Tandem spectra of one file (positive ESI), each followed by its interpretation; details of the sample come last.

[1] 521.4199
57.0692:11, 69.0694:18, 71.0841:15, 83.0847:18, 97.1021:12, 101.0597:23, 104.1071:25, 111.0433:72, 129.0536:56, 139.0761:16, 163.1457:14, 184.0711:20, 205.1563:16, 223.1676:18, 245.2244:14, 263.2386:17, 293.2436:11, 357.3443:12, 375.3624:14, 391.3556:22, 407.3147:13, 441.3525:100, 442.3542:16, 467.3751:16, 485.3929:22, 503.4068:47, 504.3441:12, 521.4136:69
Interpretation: Mass differences fit H2O to 503.4068, C6H10O4 to 375.3624. Low-mass fragments fit 104.1071 C5H14NO+, 101.0597 C5H9O2+, 83.0847 C6H11+, 69.0694 C5H9+, 57.0692 C4H9+.

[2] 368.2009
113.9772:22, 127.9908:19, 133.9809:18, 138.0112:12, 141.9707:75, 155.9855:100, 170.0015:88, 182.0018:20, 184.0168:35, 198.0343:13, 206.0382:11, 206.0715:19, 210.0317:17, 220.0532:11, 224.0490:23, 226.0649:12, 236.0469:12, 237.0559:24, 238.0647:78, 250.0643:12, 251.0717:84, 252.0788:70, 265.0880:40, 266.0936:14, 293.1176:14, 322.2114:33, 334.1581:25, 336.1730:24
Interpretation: Mass differences fit CH4O to 336.1730. Tentative formulas, best first: C18H30N3O3S+, score 0.18.

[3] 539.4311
57.0700:16 C4H9+, 67.0539:14 C5H7+, 69.0697:20 C5H9+, 81.0697:24 C6H9+, 83.0847:12 C6H11+, 97.1010:30 C7H13+, 101.0599:13 C5H9O2+, 109.1009:18 C8H13+, 111.0436:20 C6H7O2+, 111.1168:12 C8H15+, 113.0591:20 C6H9O2+, 129.0535:26 C6H9O3+, 161.1314:12 C12H17+, 177.1631:12 C13H21+, 223.1685:29 C14H23O2+, 235.1667:10, 263.2360:11 C18H31O+, 293.2448:13, 345.2775:16, 375.3598:10 C26H47O+, 391.3540:100, 405.3721:10 C27H49O2+, 457.4040:16 C31H53O2+ loss of CH6O4, 467.3880:31 C32H51O2+ loss of H8O4, 485.3965:32 C32H53O3+ loss of 3 H2O, 503.4093:84 C32H55O4+ loss of 2 H2O, 504.4123:11, 521.4165:60 C32H57O5+ loss of H2O
Interpretation: Ion C32H59O6+, likely [M+H]+ of C32H58O6; structure open. Estimated probability 0.82.

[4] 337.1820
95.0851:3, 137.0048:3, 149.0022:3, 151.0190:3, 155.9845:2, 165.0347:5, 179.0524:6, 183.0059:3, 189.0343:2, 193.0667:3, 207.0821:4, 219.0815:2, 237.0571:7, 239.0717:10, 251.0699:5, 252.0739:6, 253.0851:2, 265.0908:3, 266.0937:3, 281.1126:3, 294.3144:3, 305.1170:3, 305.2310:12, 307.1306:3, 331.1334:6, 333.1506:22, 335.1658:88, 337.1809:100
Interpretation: Probably not a sample metabolite as such: iron adduct ion, FeC18H33O2+. Estimated probability 0.80.

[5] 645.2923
210.1115:6 C11H16NO3+, 283.1074:5 C16H15N2O3+, 295.1066:37 C17H15N2O3+, 296.1112:3, 297.1182:2, 301.1525:2, 329.1449:3, 462.2019:20 C26H28N3O5+, 492.2078:6, 493.2191:2, 494.2276:51 C27H32N3O6+, 495.2305:9, 537.2501:3, 581.2382:100 C33H33N4O6+ loss of C2H8O2, 582.2397:13, 599.2526:4, 613.2639:35 C34H37N4O7+ loss of CH4O, 614.2673:4
Interpretation: Best ion formula, uncertain: C35H41N4O8+. Likely class: Tetrapyrroles and derivatives. Estimated probability 0.62.

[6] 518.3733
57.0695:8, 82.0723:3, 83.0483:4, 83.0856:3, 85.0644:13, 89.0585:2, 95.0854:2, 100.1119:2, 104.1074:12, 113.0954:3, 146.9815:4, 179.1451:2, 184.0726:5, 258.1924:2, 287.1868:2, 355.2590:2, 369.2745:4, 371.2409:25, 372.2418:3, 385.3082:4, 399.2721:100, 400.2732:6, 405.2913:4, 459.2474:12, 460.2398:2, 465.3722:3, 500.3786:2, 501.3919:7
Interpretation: Low-mass fragments fit 104.1074 C5H14NO+, 57.0695 C4H9+.

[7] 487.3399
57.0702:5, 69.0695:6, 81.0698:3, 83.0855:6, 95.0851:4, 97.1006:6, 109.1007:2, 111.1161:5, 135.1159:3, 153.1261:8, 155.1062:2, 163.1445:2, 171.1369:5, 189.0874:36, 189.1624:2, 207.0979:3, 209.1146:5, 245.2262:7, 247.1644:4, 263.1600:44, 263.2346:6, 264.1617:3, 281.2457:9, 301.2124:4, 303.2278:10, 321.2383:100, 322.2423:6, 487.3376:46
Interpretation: Low-mass fragments fit 111.1161 C8H15+, 97.1006 C7H13+, 83.0855 C6H11+, 69.0695 C5H9+. Tentative formulas, best first: C28H48NaO5+, score 0.12.

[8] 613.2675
253.0944:6, 258.1107:5, 283.1072:18 C16H15N2O3+, 295.1071:59 C17H15N2O3+, 296.1143:3, 297.1215:6 C17H17N2O3+, 299.1365:4, 312.1071:4, 327.1326:11 C18H19N2O4+, 402.1829:2, 430.1704:3, 446.1730:4, 463.2135:2, 522.2244:4, 537.2476:8 C32H33N4O4+ loss of C2H4O3, 581.2376:100 C33H33N4O6+ loss of CH4O, 582.2408:13, 583.2557:3, 613.2655:31 C34H37N4O7+ precursor
Interpretation: Ion C34H37N4O7+, likely [M+H]+ of C34H36N4O7; structure open. Likely class: Tetrapyrroles and derivatives. Estimated probability 0.77.

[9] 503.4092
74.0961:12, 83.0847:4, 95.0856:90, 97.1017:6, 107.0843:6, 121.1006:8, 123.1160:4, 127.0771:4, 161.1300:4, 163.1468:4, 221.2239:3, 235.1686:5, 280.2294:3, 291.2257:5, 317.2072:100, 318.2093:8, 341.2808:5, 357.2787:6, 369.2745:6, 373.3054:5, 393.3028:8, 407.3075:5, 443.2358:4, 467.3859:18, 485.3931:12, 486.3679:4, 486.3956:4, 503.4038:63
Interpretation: Mass differences fit 2 H2O to 467.3859. Low-mass fragments fit 121.1006 C9H13+, 97.1017 C7H13+, 95.0856 C7H11+, 74.0961 C4H12N+.

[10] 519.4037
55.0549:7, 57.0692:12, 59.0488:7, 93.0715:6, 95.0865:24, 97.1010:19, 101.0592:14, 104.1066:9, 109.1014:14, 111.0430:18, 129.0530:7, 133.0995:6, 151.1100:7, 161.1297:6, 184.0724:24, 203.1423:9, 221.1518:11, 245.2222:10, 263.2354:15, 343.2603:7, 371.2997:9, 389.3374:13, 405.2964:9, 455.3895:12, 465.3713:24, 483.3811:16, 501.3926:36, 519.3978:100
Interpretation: Mass differences fit H2O to 501.3926, 2 H2O to 483.3811, 3 H2O to 465.3713. Low-mass fragments fit 109.1014 C8H13+, 104.1066 C5H14NO+, 97.1010 C7H13+, 59.0488 C3H7O+, 57.0692 C4H9+, 55.0549 C4H7+.

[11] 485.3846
57.0705:28 C4H9+, 69.0691:27 C5H9+, 71.0860:18 C5H11+, 83.0858:55 C6H11+, 95.0844:19 C7H11+, 97.1009:99 C7H13+, 107.0852:23 C8H11+, 109.1008:53 C8H13+, 111.1167:68 C8H15+, 121.1012:18 C9H13+, 123.1168:56 C9H15+, 125.1310:17, 127.1117:23 C8H15O+, 133.1003:50 C10H13+, 135.1155:23 C10H15+, 149.1319:40 C11H17+, 151.1100:35, 161.1326:22 C12H17+, 169.1210:100 C10H17O2+, 175.1472:18 C13H19+, 179.1414:29, 185.1525:16 C11H21O2+, 187.1337:18, 245.2266:71 C18H29+, 263.2358:85 C18H31O+, 281.2471:75 C18H33O2+, 431.3537:40, 449.3604:45 C28H49O4+ loss of 2 H2O
Interpretation: Best ion formula, uncertain: C28H53O6+. This ion alone may not settle the call. Estimated probability 0.64.

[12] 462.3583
67.0545:13 C5H7+, 71.0485:14 C4H7O+, 79.0531:14 C6H7+, 91.0543:23 C7H7+, 93.0697:33 C7H9+, 95.0853:26 C7H11+, 107.0852:24 C8H11+, 109.1006:20 C8H13+, 121.1009:19 C9H13+, 123.1161:13 C9H15+, 131.0861:14 C10H11+, 135.0780:14, 149.0955:32 C10H13O+, 153.0893:30, 161.1317:46 C12H17+, 163.1481:60 C12H19+, 167.1043:34, 175.1473:14 C13H19+, 177.0896:14 C11H13O2+, 187.1463:33, 203.1440:15, 205.1575:68 C14H21O+, 221.1528:17 C14H21O2+, 223.1683:100 C14H23O2+, 239.1608:15, 409.3066:27, 445.3304:32 C28H45O4+ loss of NH3, 445.3602:19
Interpretation: Best ion formula, uncertain: C28H48NO4+. Estimated probability 0.88.

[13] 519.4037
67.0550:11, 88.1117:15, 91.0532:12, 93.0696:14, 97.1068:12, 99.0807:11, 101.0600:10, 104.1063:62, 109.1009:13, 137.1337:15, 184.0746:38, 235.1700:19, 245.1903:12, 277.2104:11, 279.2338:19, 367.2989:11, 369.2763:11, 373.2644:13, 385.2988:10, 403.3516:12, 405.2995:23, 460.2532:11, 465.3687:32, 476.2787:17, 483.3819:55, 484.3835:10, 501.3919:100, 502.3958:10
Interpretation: Mass differences fit H2O to 501.3919, 2 H2O to 483.3819. Low-mass fragments fit 109.1009 C8H13+, 104.1063 C5H14NO+, 101.0600 C5H9O2+, 99.0807 C6H11O+, 93.0696 C7H9+, 88.1117 C5H14N+.

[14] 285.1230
122.0582:2, 198.0890:11, 200.1029:5, 212.1023:6, 214.1030:3, 215.1155:14, 225.0779:5, 226.0843:12, 227.0805:3, 228.0883:33 C13H12N2O2+•, 241.0961:3, 242.1035:6, 243.1114:100 C14H15N2O2+ loss of C2H2O, 257.1266:6 C15H17N2O2+ loss of CO, 285.1219:10 C16H17N2O3+ precursor
Interpretation: Ion C16H17N2O3+, likely [M+H]+ of C16H16N2O3; structure open. Estimated probability 0.74.

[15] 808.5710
86.0981:2, 104.1065:3 C5H14NO+, 184.0720:59 C5H15NO4P+, 650.4380:11 C33H65NO9P+, 690.4664:6 C36H69NO9P+, 772.5490:8 C42H79NO9P+ loss of 2 H2O, 790.5581:19 C42H81NO10P+ loss of H2O, 791.5517:2, 808.5681:100 C42H83NO11P+ precursor
Interpretation: Ion C42H83NO11P+, likely [M+H]+ of C42H82NO11P; structure open. Likely class: Glycerophospholipids. Estimated probability 0.76.
Candidates for C42H82NO11P [M+H]+, with the chance of each: CCCCCCCCCCCCCCCC(=O)OCC(COP(=O)([O-])OCC[N+](C)(C)C)OC(=O)CCCCCCCC1OOC(CCCCCCCC)O1: 44%; something else: 56%

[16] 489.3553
69.0703:1 C5H9+, 121.1008:1 C9H13+, 141.0921:1, 209.1125:7, 211.1290:11 C10H20NaO3+, 237.1458:28 C12H22NaO3+, 239.1627:4 C14H23O3+, 247.1652:6 C14H24NaO2+, 248.1672:2, 259.1703:2, 263.1606:2 C14H24NaO3+, 264.1632:1, 265.1739:5, 275.1975:6 C16H28NaO2+, 277.2101:1, 293.2016:2, 301.2113:5, 302.2169:1, 307.2466:1 C16H35O5+, 319.2615:1, 321.2359:4, 327.1505:2, 437.3367:1, 440.0526:1, 445.3606:2, 447.2826:2, 471.3458:1, 489.3539:100 C28H50NaO5+ precursor
Interpretation: Best ion formula, uncertain: C28H50NaO5+. Estimated probability 0.52.

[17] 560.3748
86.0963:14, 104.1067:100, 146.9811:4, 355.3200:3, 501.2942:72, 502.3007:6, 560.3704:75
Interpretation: Low-mass fragments fit 104.1067 C5H14NO+, 86.0963 C5H12N+.

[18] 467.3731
44.0496:100, 67.0539:58 C5H7+, 71.0846:24 C5H11+, 81.0697:62 C6H9+, 83.0849:49 C6H11+, 95.0848:29 C7H11+, 97.1015:52 C7H13+, 107.0844:34 C8H11+, 109.1010:47 C8H13+, 121.1006:28 C9H13+, 123.1157:57 C9H15+, 135.1158:24 C10H15+, 169.1208:27, 246.1557:25, 263.2357:24 C18H31O+, 279.2285:28, 291.2312:33 C19H31O2+, 295.3181:39, 301.2140:29, 309.2374:29, 313.3288:36, 319.2253:48, 389.3376:48, 403.3561:74 C27H47O2+ loss of CH2O2 + H2O, 413.3395:78 C28H45O2+ loss of 3 H2O, 431.3497:78 C28H47O3+ loss of 2 H2O, 449.3215:31, 449.3604:66 C28H49O4+ loss of H2O
Interpretation: Best ion formula, uncertain: C28H51O5+. Estimated probability 0.80.

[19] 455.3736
57.0702:31 C4H9+, 71.0864:14, 81.0698:13 C6H9+, 83.0860:28 C6H11+, 85.1008:9 C6H13+, 95.0857:25 C7H11+, 97.1015:22 C7H13+, 109.1011:11 C8H13+, 111.1167:15 C8H15+, 123.1171:11 C9H15+, 125.1316:10 C9H17+, 149.1311:9, 167.1424:9 C11H19O+, 179.1421:8 C12H19O+, 185.1534:11 C11H21O2+, 245.2242:14, 263.2372:33 C18H31O+, 279.2681:12 C19H35O+, 281.2457:11 C18H33O2+, 331.3322:9, 349.3470:13 C24H45O+, 377.3400:100 C25H45O2+ loss of C2H6O3, 378.3412:9, 391.3565:17 C26H47O2+ loss of CH2O2 + H2O, 395.3501:73 C25H47O3+ loss of C2H4O2, 401.3396:73 C27H45O2+ loss of 3 H2O, 402.3424:12, 419.3504:29 C27H47O3+ loss of 2 H2O
Interpretation: Ion C27H51O5+, likely [M+H]+ of C27H50O5; structure open. Estimated probability 0.71.

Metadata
Organism or sample type: Homo sapiens
MS platform: 6545 Q-TOF LC/MS
Title: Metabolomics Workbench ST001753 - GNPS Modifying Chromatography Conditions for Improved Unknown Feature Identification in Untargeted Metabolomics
